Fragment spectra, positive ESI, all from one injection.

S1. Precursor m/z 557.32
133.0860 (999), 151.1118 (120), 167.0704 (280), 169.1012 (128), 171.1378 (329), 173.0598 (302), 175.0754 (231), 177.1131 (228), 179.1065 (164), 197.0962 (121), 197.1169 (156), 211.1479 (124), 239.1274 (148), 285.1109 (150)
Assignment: Small ions: 169.1012 C13H13+. No formula scored well. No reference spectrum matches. It comes off at 958 s.

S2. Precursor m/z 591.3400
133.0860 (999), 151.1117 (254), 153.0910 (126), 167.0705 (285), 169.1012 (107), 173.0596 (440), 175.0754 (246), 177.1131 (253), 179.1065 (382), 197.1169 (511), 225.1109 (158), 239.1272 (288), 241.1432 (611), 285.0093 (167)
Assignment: Small ions: 169.1012 C13H13+. No formula scored well. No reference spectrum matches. It comes off at 958 s.

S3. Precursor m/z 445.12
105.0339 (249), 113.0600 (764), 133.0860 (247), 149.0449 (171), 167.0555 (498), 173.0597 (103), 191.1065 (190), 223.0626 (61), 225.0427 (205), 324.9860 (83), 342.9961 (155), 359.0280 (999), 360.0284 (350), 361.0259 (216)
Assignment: Reads as siloxane background ion. It comes off at 958 s.

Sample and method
Organism or sample type: Theonella swinhoei
Mass spectrometer: Q Exactive
Study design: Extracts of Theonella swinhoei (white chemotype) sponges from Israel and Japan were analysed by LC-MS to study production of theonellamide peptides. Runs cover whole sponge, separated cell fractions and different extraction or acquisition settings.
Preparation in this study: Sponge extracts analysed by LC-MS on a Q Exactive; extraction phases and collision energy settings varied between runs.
Dataset: Theonella swinhoei (white chemotype)
Repository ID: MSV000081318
